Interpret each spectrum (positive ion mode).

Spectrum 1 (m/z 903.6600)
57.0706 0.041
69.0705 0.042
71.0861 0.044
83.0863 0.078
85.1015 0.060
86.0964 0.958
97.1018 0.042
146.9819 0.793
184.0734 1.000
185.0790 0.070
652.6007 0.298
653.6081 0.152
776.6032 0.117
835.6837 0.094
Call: Fragments with one fitting formula: 86.0964 C5H12N+, 85.1015 C6H13+, 83.0863 C6H11+. RT 440 s.

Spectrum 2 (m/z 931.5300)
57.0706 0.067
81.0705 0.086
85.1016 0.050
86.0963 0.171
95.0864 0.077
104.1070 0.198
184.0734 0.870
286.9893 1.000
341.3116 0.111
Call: Fragments with one fitting formula: 104.1070 C5H14NO+, 95.0864 C7H11+, 86.0963 C5H12N+, 81.0705 C6H9+, 57.0706 C4H9+. Commonly read as 104.1070 (choline), though other structures fit. RT 462 s.

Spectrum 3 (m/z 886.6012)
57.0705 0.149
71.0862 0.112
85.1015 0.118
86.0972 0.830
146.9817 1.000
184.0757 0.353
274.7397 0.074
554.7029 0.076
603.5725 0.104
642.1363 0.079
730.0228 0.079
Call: Fragments with one fitting formula: 86.0972 C5H12N+, 85.1015 C6H13+, 71.0862 C5H11+, 57.0705 C4H9+. RT 443 s.

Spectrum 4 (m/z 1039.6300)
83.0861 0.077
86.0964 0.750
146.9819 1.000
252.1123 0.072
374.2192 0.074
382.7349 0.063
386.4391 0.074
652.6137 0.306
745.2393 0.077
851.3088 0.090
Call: Fragments with one fitting formula: 86.0964 C5H12N+, 83.0861 C6H11+. Commonly read as 86.0964 (leucine or isoleucine immonium), though other structures fit. RT 441 s.

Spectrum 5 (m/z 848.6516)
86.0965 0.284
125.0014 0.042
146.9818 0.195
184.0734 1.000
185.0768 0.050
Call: Likely formula C50H90NO7P ([M+H]+, ion C50H91NO7P+). Estimated probability 0.86. RT 457 s.
Annotated peaks: 86.0965 = C5H12N+ | 184.0734 = C5H15NO4P+

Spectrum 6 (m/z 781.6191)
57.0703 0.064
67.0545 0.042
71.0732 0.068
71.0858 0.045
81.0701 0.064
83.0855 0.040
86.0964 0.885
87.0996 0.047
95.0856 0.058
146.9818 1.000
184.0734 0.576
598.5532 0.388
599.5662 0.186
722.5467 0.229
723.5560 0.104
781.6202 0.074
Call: Likely formula C43H87N2O6P ([M+Na]+, ion C43H87N2NaO6P+). Estimated probability 0.74. RT 461 s.
Annotated peaks: 57.0703 = C4H9+ | 67.0545 = C5H7+ | 71.0858 = C5H11+ | 81.0701 = C6H9+ | 83.0855 = C6H11+ | 86.0964 = C5H12N+ | 95.0856 = C7H11+ | 146.9818 = C2H5NaO4P+ | 722.5467 = C40H78NNaO6P+ (C3H9N lost) | 781.6202 = precursor

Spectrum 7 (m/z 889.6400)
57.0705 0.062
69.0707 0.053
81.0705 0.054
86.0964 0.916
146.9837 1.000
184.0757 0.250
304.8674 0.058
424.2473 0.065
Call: Fragments with one fitting formula: 86.0964 C5H12N+, 81.0705 C6H9+, 69.0707 C5H9+, 57.0705 C4H9+. RT 454 s.

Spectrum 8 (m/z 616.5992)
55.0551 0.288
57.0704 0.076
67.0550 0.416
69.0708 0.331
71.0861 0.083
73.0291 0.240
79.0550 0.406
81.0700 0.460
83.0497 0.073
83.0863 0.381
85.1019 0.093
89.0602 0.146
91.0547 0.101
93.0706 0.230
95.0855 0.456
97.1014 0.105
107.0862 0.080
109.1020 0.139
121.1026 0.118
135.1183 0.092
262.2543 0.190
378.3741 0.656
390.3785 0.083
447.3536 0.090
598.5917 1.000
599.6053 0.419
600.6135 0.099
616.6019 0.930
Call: Mass differences fit H2O to 598.5917. Candidate ion formulas, none certain: C41H78NO2+, score 0.87. If C41H78NO2+: fragment formulas: 598.5917 C41H76NO+, 378.3741 C25H48NO+, 262.2543 C18H32N+, 109.1020 C8H13+, 107.0862 C8H11+, 97.1014 C7H13+, 95.0855 C7H11+, 93.0706 C7H9+, 91.0547 C7H7+, 85.1019 C6H13+, 83.0863 C6H11+, 83.0497 C5H7O+, 81.0700 C6H9+, 79.0550 C6H7+, 73.0291 C3H5O2+, 71.0861 C5H11+, 69.0708 C5H9+, 67.0550 C5H7+, 57.0704 C4H9+, 55.0551 C4H7+. RT 450 s.

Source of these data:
Source: Homo sapiens
Acquired on: Q Exactive
Preparation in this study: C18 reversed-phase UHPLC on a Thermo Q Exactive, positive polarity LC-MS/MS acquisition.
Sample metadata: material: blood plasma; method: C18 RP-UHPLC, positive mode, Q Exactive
Data set: ONR HumanStudy
Tags: Sleep
